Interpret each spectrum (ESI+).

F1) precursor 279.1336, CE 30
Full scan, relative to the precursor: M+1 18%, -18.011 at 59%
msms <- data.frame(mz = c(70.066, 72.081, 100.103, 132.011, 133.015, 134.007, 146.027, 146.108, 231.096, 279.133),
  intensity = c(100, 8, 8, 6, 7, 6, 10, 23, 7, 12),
  assignment = c("C4H8N+", "C4H10N+", NA, NA, NA, NA, NA, "C11H14+•", NA, "C14H19N2O4+ (precursor)"))
-> Best ion formula, uncertain: C14H19N2O4+. Estimated probability 0.58. tR 374 s.
Candidates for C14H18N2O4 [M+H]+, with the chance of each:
prolyltyrosine, O=C(O)C(Cc1ccc(O)cc1)NC(=O)C1CCCN1 0.38
not listed 0.62

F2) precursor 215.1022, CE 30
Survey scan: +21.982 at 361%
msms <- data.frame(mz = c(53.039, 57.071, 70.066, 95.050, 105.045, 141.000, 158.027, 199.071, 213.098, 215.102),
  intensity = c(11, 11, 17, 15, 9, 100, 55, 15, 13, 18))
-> Best ion formula, uncertain: C9H15N2O4+. This spectrum alone may not be enough to confirm it. Much of the strong signal is not assigned to this ion. tR 401 s.

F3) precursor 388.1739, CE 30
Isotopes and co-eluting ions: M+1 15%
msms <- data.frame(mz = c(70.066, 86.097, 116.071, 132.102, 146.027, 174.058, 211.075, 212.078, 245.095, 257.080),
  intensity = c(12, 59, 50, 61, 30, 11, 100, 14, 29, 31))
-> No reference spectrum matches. No formula scored well. Small ions: 116.071 C5H10NO2+, 86.097 C5H12N+, 70.066 C4H8N+. tR 366 s.

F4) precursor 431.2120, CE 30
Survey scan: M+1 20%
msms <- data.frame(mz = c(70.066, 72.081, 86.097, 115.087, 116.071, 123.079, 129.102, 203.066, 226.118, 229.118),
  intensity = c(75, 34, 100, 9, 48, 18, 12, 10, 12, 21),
  assignment = c("C4H8N+", "C4H10N+", "C5H12N+", "C5H11N2O+", "C5H10NO2+", "C6H9N3+•", "C6H13N2O+", "C7H11N2O5+", "C10H16N3O3+", "C10H17N2O4+"))
-> Ion C18H31N4O8+, likely [M+H]+ of C18H30N4O8; structure open. This scan alone may not settle the call. Estimated probability 0.92. tR 378 s.
Candidates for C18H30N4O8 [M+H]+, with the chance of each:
CC(C)CC(NC(=O)C(CC(=O)O)NC(=O)C(N)CO)C(=O)N1CCCC1C(=O)O (in silico) 0.08
CCC(C)C(NC(=O)C(CC(=O)O)NC(=O)C(N)CO)C(=O)N1CCCC1C(=O)O (in silico) 0.03
not listed 0.89

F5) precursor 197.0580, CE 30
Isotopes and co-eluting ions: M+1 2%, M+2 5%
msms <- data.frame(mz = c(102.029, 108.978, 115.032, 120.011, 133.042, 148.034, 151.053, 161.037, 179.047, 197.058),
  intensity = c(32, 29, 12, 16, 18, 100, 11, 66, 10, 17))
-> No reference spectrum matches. No formula scored well. Losses from the precursor: H2O to 179.047, 2 H2O to 161.037, CH2O2 to 151.053, CH2O2 + H2O to 133.042. tR 385 s.

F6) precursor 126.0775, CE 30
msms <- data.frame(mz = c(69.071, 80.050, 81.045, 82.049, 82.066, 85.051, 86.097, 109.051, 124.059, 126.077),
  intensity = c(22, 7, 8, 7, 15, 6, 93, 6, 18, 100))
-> Best ion formula, uncertain: C4H8N5+. May be an in-source fragment. Much of the strong signal is not assigned to this ion. tR 349 s.

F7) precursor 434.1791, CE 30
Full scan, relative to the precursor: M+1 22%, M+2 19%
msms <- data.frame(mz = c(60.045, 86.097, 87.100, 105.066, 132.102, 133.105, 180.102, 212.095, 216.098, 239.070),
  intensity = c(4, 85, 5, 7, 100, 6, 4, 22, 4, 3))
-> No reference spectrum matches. Ranked ion formulas (unconfirmed): C21H25N5NaO4+ 0.16. Small ions: 105.066 C3H9N2O2+, 86.097 C5H12N+. tR 354 s.

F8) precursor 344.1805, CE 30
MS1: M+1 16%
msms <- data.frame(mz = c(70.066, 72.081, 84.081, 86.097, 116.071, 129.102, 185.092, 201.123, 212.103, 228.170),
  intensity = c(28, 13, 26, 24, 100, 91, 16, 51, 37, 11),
  assignment = c("C4H8N+", "C4H10N+", "C5H10N+", "C5H12N+", "C5H10NO2+", "C6H13N2O+", "C8H13N2O3+", "C9H17N2O3+", "C9H14N3O3+", "C11H22N3O2+"))
-> [M+H]+ of C15H25N3O6; a weak lead is Glu-Val-Pro, CC(C)C(NC(=O)C(N)CCC(=O)O)C(=O)N1CCCC1C(=O)O or something close to it. Estimated probability 0.51. tR 367 s.
Candidates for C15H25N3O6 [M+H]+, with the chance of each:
Glu-Val-Pro, CC(C)C(NC(=O)C(N)CCC(=O)O)C(=O)N1CCCC1C(=O)O 0.20
not listed 0.80

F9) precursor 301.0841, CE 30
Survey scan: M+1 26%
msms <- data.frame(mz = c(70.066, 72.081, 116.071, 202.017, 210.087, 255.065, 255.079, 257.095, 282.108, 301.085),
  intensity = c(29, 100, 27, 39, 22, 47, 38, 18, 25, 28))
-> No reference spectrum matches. No formula scored well. Losses from the precursor: CO2 to 257.095, CH2O2 to 255.079. Small ions: 116.071 C5H10NO2+, 72.081 C4H10N+, 70.066 C4H8N+. tR 378 s.

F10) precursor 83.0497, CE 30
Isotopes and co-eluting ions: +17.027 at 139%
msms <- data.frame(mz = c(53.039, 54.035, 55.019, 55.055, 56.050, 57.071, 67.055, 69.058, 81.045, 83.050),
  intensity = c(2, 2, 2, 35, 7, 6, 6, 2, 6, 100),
  assignment = c("C4H5+ loss of CH2O", NA, "C3H3O+ loss of C2H4", "C4H7+ loss of CO", NA, NA, NA, NA, NA, NA))
-> Ion C5H7O+, likely [M+H]+ of C5H6O; structure open. Estimated probability 0.80. tR 334 s.

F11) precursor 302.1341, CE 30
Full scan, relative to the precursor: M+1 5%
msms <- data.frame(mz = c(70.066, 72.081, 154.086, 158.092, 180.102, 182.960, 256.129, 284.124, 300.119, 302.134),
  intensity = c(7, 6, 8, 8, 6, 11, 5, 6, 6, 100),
  assignment = c("C4H8N+", "C4H10N+", "C8H12NO2+", "C6H12N3O2+", "C10H14NO2+", NA, "C11H18N3O4+ loss of CH2O2", "C12H18N3O5+ loss of H2O", NA, "C12H20N3O6+ (precursor)"))
-> Ion C12H20N3O6+, likely [M+H]+ of C12H19N3O6; structure open. Estimated probability 0.70. tR 386 s.
Candidates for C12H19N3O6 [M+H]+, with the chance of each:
Glypromate, NCC(=O)N1CCCC1C(=O)NC(CCC(=O)O)C(=O)O 0.23
not listed 0.77

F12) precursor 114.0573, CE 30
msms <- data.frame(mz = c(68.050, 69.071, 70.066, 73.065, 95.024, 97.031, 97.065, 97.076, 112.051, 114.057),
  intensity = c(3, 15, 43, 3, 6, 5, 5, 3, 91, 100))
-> Best ion formula, uncertain: C4H6N3O+. What was isolated is the M+2 isotope of that ion. Estimated probability 0.61. tR 347 s.

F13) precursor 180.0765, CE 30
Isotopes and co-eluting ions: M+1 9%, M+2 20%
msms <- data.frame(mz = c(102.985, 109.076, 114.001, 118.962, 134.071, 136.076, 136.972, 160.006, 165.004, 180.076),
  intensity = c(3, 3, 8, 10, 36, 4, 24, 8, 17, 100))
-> Composition C8H10N3O2+; not identified further. tR 391 s.

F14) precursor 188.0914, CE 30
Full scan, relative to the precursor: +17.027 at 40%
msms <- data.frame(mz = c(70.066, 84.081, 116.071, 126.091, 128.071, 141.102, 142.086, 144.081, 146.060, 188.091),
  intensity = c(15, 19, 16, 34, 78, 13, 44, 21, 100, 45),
  assignment = c("C4H8N+", "C5H10N+", "C5H10NO2+ loss of C3H4O2", "C7H12NO+ loss of CH2O3", "C6H10NO2+ loss of C2H4O2", NA, "C7H12NO2+ loss of CH2O2", NA, NA, "C8H14NO4+ (precursor)"))
-> Ion C8H14NO4+, likely [M+H]+ of C8H13NO4; structure open. Class: Carboxylic acids and derivatives. Estimated probability 0.93. tR 395 s.

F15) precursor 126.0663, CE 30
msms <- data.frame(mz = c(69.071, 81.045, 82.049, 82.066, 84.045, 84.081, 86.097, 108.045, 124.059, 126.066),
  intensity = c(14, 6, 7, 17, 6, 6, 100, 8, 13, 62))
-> Ion C5H8N3O+, likely [M+H]+ of C5H7N3O; structure open. tR 343 s.

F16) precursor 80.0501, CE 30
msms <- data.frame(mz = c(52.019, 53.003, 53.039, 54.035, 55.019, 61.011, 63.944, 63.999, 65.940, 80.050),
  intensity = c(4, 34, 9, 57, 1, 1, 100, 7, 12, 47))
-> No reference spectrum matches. No formula scored well. Small ions: 54.035 C3H4N+, 53.039 C4H5+. tR 367 s.

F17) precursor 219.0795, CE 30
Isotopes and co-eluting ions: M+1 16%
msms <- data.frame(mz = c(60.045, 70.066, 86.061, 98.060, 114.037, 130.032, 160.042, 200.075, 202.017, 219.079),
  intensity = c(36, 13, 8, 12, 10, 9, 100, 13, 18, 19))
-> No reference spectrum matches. Ranked ion formulas (unconfirmed): C8H15N2O3S+ 0.84. Top candidate: [M+H]+ of C8H14N2O3S. Under C8H15N2O3S+: peaks explained: 160.042 C6H10NO2S+, 130.032 C5H8NOS+, 114.037 C5H8NS+, 98.060 C5H8NO+, 86.061 C4H8NO+, 70.066 C4H8N+, 60.045 C2H6NO+. tR 392 s.

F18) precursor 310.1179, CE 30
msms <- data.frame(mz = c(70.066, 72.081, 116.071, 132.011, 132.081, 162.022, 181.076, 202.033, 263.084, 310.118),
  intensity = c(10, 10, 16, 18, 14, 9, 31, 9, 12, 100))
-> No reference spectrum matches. No formula scored well. Losses from the precursor: C5H7NO3 to 181.076. Small ions: 132.081 C9H10N+, 116.071 C5H10NO2+, 72.081 C4H10N+, 70.066 C4H8N+. tR 378 s.

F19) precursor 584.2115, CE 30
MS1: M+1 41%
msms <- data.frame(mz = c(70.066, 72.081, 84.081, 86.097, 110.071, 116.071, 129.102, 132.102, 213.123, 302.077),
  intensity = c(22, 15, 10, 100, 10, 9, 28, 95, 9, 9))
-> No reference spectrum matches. Ranked ion formulas (unconfirmed): C32H31FN5O3S+ 0.17. Small ions: 116.071 C5H10NO2+, 110.071 C5H8N3+, 86.097 C5H12N+, 84.081 C5H10N+, 72.081 C4H10N+, 70.066 C4H8N+. tR 371 s.

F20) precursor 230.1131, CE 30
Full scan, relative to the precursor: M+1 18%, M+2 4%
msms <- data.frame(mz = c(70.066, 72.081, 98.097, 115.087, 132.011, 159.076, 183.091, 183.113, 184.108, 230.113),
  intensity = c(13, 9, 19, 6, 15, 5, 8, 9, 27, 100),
  assignment = c("C4H8N+", "C4H10N+", "C6H12N+", "C5H11N2O+", NA, "C6H11N2O3+ loss of C3H5NO", NA, NA, "C8H14N3O2+ loss of CH2O2", "C9H16N3O4+ (precursor)"))
-> Ion C9H16N3O4+, likely [M+H]+ of C9H15N3O4; structure open. Estimated probability 0.82. tR 375 s.

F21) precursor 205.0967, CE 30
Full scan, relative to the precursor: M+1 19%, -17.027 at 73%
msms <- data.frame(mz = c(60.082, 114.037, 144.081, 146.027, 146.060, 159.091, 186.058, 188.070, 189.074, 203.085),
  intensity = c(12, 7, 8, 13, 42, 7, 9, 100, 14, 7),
  assignment = c(NA, NA, "C10H10N+ loss of CH3NO2", NA, "C9H8NO+ loss of C2H5NO", "C10H11N2+ tryptophan immonium", NA, "C11H10NO2+ loss of NH3", NA, NA))
-> [M+H]+ of C11H12N2O2, probably Tryptophan, NC(Cc1c[nH]c2ccccc12)C(=O)O. Class: Indoles and derivatives. Estimated probability 0.79. tR 386 s.
Candidates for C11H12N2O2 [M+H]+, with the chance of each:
Tryptophan, NC(Cc1c[nH]c2ccccc12)C(=O)O 0.79
not listed 0.21

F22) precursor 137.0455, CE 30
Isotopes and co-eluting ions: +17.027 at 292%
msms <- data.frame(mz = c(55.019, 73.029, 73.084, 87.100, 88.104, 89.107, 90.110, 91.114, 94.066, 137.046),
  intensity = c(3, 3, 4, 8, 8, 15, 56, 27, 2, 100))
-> Best ion formula, uncertain: C5H5N4O+. tR 361 s.

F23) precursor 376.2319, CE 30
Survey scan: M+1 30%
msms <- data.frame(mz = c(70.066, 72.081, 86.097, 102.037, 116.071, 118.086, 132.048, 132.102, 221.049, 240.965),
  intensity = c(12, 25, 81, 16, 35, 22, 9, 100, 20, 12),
  assignment = c("C4H8N+", "C4H10N+", "C5H12N+", NA, "C5H10NO2+", "C5H12NO2+", NA, "C6H14NO2+", NA, NA))
-> Best ion formula, uncertain: C18H34NO7+. Estimated probability 0.62. tR 374 s.
Candidates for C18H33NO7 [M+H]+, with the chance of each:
CC(C)CC(NC(=O)CCCCCCCC(=O)OCC(O)CO)C(=O)O (in silico) 0.11
not listed 0.89

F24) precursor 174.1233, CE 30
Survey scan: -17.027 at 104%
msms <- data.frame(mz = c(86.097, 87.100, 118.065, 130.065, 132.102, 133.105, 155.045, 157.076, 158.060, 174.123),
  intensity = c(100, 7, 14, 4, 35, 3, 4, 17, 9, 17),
  assignment = c("C5H12N+ loss of C2H4N2O2", NA, NA, NA, "C6H14NO2+ loss of CH2N2", NA, NA, NA, NA, "C7H16N3O2+ (precursor)"))
-> Ion C7H16N3O2+, likely [M+H]+ of C7H15N3O2; structure open. Class: Carboxylic acids and derivatives. Estimated probability 0.81. tR 364 s.
Candidates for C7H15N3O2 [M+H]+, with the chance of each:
N-amidino-leucine, CC(C)CC(NC(=N)N)C(=O)O 0.35
N-amidino-isoleucine, CCC(C)C(NC(=N)N)C(=O)O 0.08
not listed 0.57

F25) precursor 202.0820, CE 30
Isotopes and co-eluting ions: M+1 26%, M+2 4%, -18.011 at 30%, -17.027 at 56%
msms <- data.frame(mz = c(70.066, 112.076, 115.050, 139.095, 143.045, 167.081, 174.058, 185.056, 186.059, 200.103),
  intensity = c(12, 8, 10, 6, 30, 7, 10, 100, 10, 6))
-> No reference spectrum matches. No formula scored well. Losses from the precursor: NH3 to 185.056. Small ions: 143.045 C5H7N2O3+, 115.050 C4H7N2O2+, 70.066 C4H8N+. tR 394 s.

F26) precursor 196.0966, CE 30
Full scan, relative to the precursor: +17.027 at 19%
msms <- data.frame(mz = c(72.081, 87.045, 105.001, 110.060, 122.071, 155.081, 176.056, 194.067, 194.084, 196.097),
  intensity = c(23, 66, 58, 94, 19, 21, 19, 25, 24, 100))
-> Composition C10H14NO3+; not identified further. tR 334 s.

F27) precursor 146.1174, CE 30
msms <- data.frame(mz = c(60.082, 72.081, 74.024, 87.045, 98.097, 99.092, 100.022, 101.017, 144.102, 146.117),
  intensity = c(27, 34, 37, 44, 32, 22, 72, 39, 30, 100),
  assignment = c("C3H10N+ loss of C4H6O2", "C4H10N+ loss of C3H6O2", "C2H4NO2+ loss of C5H12", "C4H7O2+ loss of C3H9N", "C6H12N+ loss of CH4O2", NA, NA, NA, NA, "C7H16NO2+ (precursor)"))
-> Composition C7H16NO2+; not identified further. Estimated probability 1.00. tR 336 s.

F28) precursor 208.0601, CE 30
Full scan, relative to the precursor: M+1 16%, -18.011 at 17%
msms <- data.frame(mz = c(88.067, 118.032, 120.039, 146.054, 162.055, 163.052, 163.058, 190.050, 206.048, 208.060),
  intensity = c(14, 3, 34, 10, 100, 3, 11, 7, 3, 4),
  assignment = c(NA, NA, NA, NA, "C9H8NO2+ loss of CH2O2", NA, NA, "C10H8NO3+ loss of H2O", NA, "C10H10NO4+ (precursor)"))
-> Best ion formula, uncertain: C10H10NO4+. Estimated probability 0.82. tR 383 s.

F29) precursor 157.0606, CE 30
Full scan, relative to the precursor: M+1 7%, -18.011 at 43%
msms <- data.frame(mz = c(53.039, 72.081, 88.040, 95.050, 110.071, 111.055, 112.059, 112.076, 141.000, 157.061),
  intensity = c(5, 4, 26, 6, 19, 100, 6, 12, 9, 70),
  assignment = c("C4H5+", NA, "C3H6NO2+ loss of C3H3NO", NA, NA, "C5H7N2O+ loss of CH2O2", NA, NA, NA, "C6H9N2O3+ (precursor)"))
-> [M+H]+ of C6H8N2O3, probably O=C(O)C(O)Cc1c[nH]cn1. Estimated probability 0.71. tR 384 s.
Candidates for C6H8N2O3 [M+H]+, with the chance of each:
O=C(O)C(O)Cc1c[nH]cn1 0.71
not listed 0.29

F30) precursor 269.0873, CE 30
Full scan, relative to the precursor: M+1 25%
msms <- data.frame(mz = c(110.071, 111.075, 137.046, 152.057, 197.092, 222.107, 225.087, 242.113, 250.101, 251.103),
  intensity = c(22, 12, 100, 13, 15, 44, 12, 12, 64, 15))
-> Best ion formula, uncertain: C10H13N4O5+. tR 361 s.

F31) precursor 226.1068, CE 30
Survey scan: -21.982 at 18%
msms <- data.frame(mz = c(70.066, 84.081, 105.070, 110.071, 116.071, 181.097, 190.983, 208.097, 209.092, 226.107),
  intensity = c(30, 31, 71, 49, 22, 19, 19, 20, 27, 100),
  assignment = c("C4H8N+", "C5H10N+", "C8H9+", NA, "C5H10NO2+", NA, NA, "C11H14NO3+ loss of H2O", NA, "C11H16NO4+ (precursor)"))
-> Best ion formula, uncertain: C11H16NO4+. Estimated probability 0.60. tR 378 s.

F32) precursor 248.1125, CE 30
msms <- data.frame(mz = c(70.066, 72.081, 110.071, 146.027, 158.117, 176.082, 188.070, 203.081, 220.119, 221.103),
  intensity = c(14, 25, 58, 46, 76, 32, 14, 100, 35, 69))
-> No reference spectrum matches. No formula scored well. Losses from the precursor: HCN to 221.103, CO to 220.119, C6H8O6 to 72.081. Small ions: 72.081 C4H10N+, 70.066 C4H8N+. tR 368 s.

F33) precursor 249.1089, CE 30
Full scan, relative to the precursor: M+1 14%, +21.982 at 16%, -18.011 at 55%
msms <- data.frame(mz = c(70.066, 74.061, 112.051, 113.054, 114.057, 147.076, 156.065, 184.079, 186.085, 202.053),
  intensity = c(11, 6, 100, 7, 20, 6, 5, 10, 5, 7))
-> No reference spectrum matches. Ranked ion formulas (unconfirmed): C10H13N6O2+ 0.13. Small ions: 147.076 C5H11N2O3+, 74.061 C3H8NO+, 70.066 C4H8N+. tR 396 s.

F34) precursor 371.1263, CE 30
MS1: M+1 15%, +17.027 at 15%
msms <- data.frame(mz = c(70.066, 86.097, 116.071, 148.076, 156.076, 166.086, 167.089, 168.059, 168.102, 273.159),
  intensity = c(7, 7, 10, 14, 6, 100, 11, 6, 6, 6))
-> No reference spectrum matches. No formula scored well. Small ions: 156.076 C6H10N3O2+, 116.071 C5H10NO2+, 86.097 C5H12N+, 70.066 C4H8N+. tR 380 s.

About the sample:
Sample origin: Mus musculus gut microbiota
Acquired on: Thermo Q Exactive Orbitrap
Method: HILIC positive mode
Material: culture medium of fecal microbiota
Treatment: 13C-cellulose
Dose: 4 g/L
Time: 24 h
This injection: matrix: Media
Study: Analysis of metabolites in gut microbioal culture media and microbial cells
